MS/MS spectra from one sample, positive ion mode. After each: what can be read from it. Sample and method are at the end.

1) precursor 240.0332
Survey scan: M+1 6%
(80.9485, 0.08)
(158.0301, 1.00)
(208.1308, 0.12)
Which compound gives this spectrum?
Candidate ion formulas, none certain: C6H10NO9+ (score 0.12, explains 52%). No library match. Retention time: 0.3 min.

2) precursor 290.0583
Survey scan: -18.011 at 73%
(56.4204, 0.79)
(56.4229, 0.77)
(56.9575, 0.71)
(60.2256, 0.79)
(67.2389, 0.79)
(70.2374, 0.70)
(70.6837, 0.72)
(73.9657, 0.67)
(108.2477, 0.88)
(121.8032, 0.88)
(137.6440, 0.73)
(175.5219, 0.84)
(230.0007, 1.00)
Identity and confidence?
Tentative composition C15H13ClNO3+. Much of the strong signal is not assigned to this ion. Retention time: 1.6 min.

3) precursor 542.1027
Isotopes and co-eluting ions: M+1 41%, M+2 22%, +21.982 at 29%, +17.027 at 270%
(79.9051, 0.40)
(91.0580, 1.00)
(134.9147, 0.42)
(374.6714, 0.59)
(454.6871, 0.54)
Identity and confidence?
Reads as inorganic or metal-containing ion. Retention time: 1.8 min.

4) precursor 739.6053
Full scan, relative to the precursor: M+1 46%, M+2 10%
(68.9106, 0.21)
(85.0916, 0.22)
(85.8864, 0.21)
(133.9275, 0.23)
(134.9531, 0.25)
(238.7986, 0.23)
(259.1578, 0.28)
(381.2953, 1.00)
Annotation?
The ion is C42H84NaO8+. Another ion of the same compound would help confirm this. Much of the strong signal is not assigned to this ion. Retention time: 2.5 min.

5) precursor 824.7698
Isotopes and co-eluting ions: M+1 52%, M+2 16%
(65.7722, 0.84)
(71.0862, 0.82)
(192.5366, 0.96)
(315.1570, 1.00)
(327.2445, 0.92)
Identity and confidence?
Tentative composition C51H102NO6+. Much of the strong signal is not assigned to this ion. Retention time: 3.7 min.

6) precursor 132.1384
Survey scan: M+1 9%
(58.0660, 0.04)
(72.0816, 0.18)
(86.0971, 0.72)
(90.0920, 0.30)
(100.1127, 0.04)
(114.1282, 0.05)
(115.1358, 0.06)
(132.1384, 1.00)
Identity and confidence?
C7H18NO+; most likely C7H17NO as [M+H]+. No structure assigned. Class: Organonitrogen compounds. Retention time: 4.3 min.
Peak formulas, by exact mass: 58.0660 = C3H8N+ loss of C4H10O | 72.0816 = C4H10N+ loss of C3H8O | 86.0971 = C5H12N+ loss of C2H6O | 90.0920 = C4H12NO+ loss of C3H6 | 100.1127 = C6H14N+ loss of CH4O | 114.1282 = C7H16N+ loss of H2O | 132.1384 = C7H18NO+ precursor
Chance of each structure for C7H17NO [M+H]+: N-methyl-N-propylpropan-1-amine oxide, CCC[N+](C)([O-])CCC (in silico): 13% | something else: 87%

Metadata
Source: Homo sapiens
Instrument: Thermo Scientific Q Exactive Orbitrap
Method: lipidomics positive mode
Time: run-in end (before transplantation)
Clinical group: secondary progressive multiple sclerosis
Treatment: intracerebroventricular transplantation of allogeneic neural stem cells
Material: cerebrospinal fluid
This injection: time group: REND
Dataset: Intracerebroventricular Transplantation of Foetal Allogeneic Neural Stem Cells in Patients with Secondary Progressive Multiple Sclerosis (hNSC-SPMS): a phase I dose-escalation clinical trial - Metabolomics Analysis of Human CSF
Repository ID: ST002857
